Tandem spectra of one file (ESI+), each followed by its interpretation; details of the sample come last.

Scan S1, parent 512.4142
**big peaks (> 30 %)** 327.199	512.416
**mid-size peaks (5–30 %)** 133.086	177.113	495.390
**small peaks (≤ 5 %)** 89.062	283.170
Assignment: Losses from the precursor: NH3 to 495.390. By mass alone: 133.086 C6H13O3+. Often a marker: 133.086 (polyethylene glycol unit); isomers are possible. Candidate ion formulas, none certain: C30H58NO3S+ (score 0.16, explains 58%). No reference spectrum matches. Eluted at 1.5 min.

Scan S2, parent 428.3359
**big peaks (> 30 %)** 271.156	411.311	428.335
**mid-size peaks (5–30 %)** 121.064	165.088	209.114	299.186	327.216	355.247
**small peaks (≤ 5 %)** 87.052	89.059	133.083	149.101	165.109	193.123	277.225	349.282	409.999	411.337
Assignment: Best ion formula, uncertain: C24H46NO5+. Estimated probability 0.67. Eluted at 1.8 min.
Assigned peaks: 428.335 = precursor; 411.311 = C24H43O5+ (NH3 lost); 355.247 = C20H35O5+ (C4H11N lost); 327.216 = C18H31O5+; 299.186 = C16H27O5+; 271.156 = C14H23O5+; 193.123 = C12H17O2+

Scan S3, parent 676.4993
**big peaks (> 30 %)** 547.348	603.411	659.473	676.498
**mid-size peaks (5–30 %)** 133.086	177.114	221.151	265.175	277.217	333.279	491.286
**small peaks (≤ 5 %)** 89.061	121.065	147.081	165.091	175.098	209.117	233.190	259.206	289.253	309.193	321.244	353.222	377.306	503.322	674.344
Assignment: C36H70NO10+; most likely C36H66O10 as [M+NH4]+. No structure assigned. Estimated probability 0.89. Eluted at 2.1 min.
Assigned peaks: 676.498 = precursor; 659.473 = C36H67O10+ (NH3 lost); 603.411 = C32H59O10+ (C4H11N lost); 547.348 = C28H51O10+; 491.286 = C24H43O10+; 333.279 = C22H37O2+; 309.193 = C14H29O7+; 289.253 = C20H33O+; 277.217 = C18H29O2+; 233.190 = C16H25O+; 209.117 = C12H17O3+; 165.091 = C10H13O2+; 147.081 = C10H11O+; 121.065 = C8H9O+

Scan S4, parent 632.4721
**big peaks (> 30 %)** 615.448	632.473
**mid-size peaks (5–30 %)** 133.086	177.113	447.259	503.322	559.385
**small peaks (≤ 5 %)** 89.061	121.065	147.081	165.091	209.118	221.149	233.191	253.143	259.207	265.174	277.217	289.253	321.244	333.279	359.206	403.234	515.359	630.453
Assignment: Best ion formula, uncertain: C34H66NO9+. Estimated probability 0.69. Eluted at 2.3 min.
Structure candidates for C34H62O9 [M+NH4]+, most likely first: CC(C)(C)CC(C)(C)c1ccc(OCCOCCOCCOCCOCCOCCOCCOCCO)c(C(C)(C)C)c1 (in silico), p=0.10; CC(C)(C)c1ccc(OCCOCCOCCOCCOCCOCCOCCOCCO)c(C(C)(C)C)c1C(C)(C)C, p=0.07; CC(C)(C)c1cc(C(C)(C)C)c(OCCOCCOCCOCCOCCOCCOCCOCCO)c(C(C)(C)C)c1 (in silico), p=0.03; something else, p=0.80
Assigned peaks: 632.473 = precursor; 615.448 = C34H63O9+ (NH3 lost); 559.385 = C30H55O9+ (C4H11N lost); 503.322 = C26H47O9+; 447.259 = C22H39O9+; 403.234 = C20H35O8+; 333.279 = C22H37O2+; 321.244 = C20H33O3+; 289.253 = C20H33O+; 277.217 = C18H29O2+; 233.191 = C16H25O+; 209.118 = C12H17O3+; 165.091 = C10H13O2+; 147.081 = C10H11O+; 121.065 = C8H9O+

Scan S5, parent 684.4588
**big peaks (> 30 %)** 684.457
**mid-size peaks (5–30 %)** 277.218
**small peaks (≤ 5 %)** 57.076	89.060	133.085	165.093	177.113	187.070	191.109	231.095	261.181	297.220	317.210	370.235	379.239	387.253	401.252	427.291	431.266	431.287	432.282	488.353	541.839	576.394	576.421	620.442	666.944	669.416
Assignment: Losses from the precursor: CH2O2 + H2O to 620.442. By mass alone: 89.060 C4H9O2+. Often a marker: 89.060 (polyethylene glycol unit); isomers are possible. No confident formula. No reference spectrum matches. Eluted at 2.4 min.

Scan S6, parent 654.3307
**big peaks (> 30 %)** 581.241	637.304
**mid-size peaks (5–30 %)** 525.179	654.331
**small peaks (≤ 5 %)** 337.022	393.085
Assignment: Tentatively CC(C)(C)c1ccc(OP2(=O)OCC3(CO2)COP(=O)(Oc2ccc(C(C)(C)C)cc2C(C)(C)C)OC3)c(C(C)(C)C)c1 (C33H50O8P2, [M+NH4]+). Estimated probability 0.63. Eluted at 2.5 min.
Structure candidates for C33H50O8P2 [M+NH4]+, most likely first: CC(C)(C)c1ccc(OP2(=O)OCC3(CO2)COP(=O)(Oc2ccc(C(C)(C)C)cc2C(C)(C)C)OC3)c(C(C)(C)C)c1, p=0.63; something else, p=0.37
Assigned peaks: 654.331 = precursor; 637.304 = C33H51O8P2+ (NH3 lost); 581.241 = C29H43O8P2+ (C4H11N lost); 525.179 = C25H35O8P2+

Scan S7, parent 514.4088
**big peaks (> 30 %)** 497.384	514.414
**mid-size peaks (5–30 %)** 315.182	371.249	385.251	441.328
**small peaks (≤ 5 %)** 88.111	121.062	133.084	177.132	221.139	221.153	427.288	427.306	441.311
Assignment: Best ion formula, uncertain: C29H56NO6+. This scan alone may not settle the call. Eluted at 2.5 min.

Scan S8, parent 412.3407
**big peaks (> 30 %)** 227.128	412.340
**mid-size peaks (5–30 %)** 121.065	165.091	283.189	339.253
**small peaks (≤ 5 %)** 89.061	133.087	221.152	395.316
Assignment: Candidate ion formulas, none certain: C24H46NO4+ (score 0.87, explains 83%). If C24H46NO4+: fragments: 395.316 C24H43O4+, 339.253 C20H35O4+, 283.189 C16H27O4+, 227.128 C12H19O4+, 165.091 C10H13O2+, 121.065 C8H9O+. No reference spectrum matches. Eluted at 2.6 min.

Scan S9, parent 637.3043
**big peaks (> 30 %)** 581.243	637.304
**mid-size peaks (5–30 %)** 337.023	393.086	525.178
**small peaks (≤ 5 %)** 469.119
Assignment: Best ion formula, uncertain: C33H51O8P2+. This ion alone may not settle the call. Estimated probability 0.75. Eluted at 2.7 min.
Assigned peaks: 637.304 = precursor; 581.243 = C29H43O8P2+ (C4H8 lost); 525.178 = C25H35O8P2+; 469.119 = C21H27O8P2+; 393.086 = C15H23O8P2+; 337.023 = C11H15O8P2+

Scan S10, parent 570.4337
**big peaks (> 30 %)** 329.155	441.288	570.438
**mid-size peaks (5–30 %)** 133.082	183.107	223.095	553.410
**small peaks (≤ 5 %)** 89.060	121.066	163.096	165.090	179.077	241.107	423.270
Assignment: Losses from the precursor: NH3 to 553.410. By mass alone: 121.066 C8H9O+. No confident formula. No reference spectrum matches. Eluted at 3.3 min.

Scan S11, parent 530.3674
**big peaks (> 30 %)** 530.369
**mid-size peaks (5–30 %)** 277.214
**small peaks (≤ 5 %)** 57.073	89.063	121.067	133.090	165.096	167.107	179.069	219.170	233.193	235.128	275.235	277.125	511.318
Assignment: Best ion formula, uncertain: C28H52NO8+. This scan alone may not settle the call. Eluted at 3.5 min.

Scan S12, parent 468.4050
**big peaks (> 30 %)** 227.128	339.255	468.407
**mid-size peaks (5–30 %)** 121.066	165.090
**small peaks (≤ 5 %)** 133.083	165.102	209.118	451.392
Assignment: Best ion formula, uncertain: C28H54NO4+. Estimated probability 0.81. Eluted at 3.8 min.
Assigned peaks: 468.407 = precursor; 339.255 = C20H35O4+; 227.128 = C12H19O4+

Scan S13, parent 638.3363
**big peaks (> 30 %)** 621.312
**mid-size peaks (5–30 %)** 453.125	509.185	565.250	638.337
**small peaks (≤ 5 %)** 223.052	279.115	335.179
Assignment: Best ion formula, uncertain: C33H54NO7P2+. Estimated probability 0.59. Eluted at 4.5 min.
Structure candidates for C33H50O7P2 [M+NH4]+, most likely first: CC(C)(C)c1ccc(OP2OCC3(CO2)COP(=O)(Oc2ccc(C(C)(C)C)cc2C(C)(C)C)OC3)c(C(C)(C)C)c1, p=0.39; something else, p=0.61
Assigned peaks: 638.337 = precursor; 621.312 = C33H51O7P2+ (NH3 lost); 565.250 = C29H43O7P2+ (C4H11N lost); 509.185 = C25H35O7P2+; 453.125 = C21H27O7P2+

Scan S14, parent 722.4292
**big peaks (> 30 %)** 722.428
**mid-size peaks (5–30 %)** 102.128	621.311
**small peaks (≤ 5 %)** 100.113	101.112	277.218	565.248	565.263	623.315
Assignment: By mass alone: 102.128 C6H16N+, 100.113 C6H14N+. No confident formula. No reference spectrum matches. Eluted at 4.6 min.

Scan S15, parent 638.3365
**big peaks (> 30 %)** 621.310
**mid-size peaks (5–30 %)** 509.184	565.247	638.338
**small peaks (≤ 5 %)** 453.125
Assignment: Best ion formula, uncertain: C33H54NO7P2+. Estimated probability 0.59. Eluted at 4.9 min.
Structure candidates for C33H50O7P2 [M+NH4]+, most likely first: CC(C)(C)c1ccc(OP2OCC3(CO2)COP(=O)(Oc2ccc(C(C)(C)C)cc2C(C)(C)C)OC3)c(C(C)(C)C)c1, p=0.39; something else, p=0.61
Assigned peaks: 638.338 = precursor; 621.310 = C33H51O7P2+ (NH3 lost); 565.247 = C29H43O7P2+ (C4H11N lost); 509.184 = C25H35O7P2+

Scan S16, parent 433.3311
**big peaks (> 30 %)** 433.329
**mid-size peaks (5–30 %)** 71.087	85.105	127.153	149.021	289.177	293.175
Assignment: Ion formula C27H45O4+; adduct and structure open. Eluted at 5.0 min.

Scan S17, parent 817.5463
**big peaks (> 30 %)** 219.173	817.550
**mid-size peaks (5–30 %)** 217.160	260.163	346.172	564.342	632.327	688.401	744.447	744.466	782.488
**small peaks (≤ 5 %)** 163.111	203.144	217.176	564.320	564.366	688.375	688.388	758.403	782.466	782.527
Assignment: Best ion formula, uncertain: C48H73N4O7+. Class: Benzene and substituted derivatives. Estimated probability 0.74. Eluted at 5.3 min.
Structure candidates for C48H69N3O7 [M+NH4]+, most likely first: CC(C)(C)c1cc(Cn2c(=O)n(Cc3cc(C(C)(C)C)c(O)c(C(C)(C)C)c3)c(=O)n(C(O)c3cc(C(C)(C)C)c(O)c(C(C)(C)C)c3)c2=O)cc(C(C)(C)C)c1O (in silico), p=0.12; CC(C)(C)c1cc(Cn2c(=O)n(Cc3cc(C(C)(C)C)c(O)c(C(C)(C)C)c3)c(=O)n(Cc3cc(C(C)(C)C)c(O)c(C(C)(C)CO)c3)c2=O)cc(C(C)(C)C)c1O (in silico), p=0.04; something else, p=0.84
Assigned peaks: 817.550 = precursor; 564.342 = C33H46N3O5+; 219.173 = C13H21N3+•; 217.160 = C15H21O+; 203.144 = C14H19O+; 163.111 = C11H15O+

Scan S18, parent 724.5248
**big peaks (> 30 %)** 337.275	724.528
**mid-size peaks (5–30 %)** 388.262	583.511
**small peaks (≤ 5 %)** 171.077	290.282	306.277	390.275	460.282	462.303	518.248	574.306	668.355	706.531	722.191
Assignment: Tentatively the lipid PE O-36:5 (C41H74NO7P, [M+H]+). Estimated probability 0.58. Eluted at 6.3 min.
Assigned peaks: 724.528 = precursor; 583.511 = C39H67O3+; 460.282 = C23H43NO6P+; 337.275 = C21H37O3+; 171.077 = C5H16O4P+

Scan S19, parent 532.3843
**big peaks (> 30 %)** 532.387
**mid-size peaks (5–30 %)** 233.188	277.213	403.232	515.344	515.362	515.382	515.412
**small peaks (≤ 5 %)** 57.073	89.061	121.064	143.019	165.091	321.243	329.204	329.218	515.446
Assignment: Ion formula C28H54NO8+; adduct and structure open. This scan alone may not settle the call. Eluted at 7.5 min.

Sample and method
Organism: Rattus norvegicus
Strain: low capacity runner (LCR)
Method: positive mode
Treatment: 10 minutes exercise
Material: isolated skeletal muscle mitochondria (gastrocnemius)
Study: Metabolomics Workbench ST000671 - GNPS - LCR/HCR rat mitochondrial study
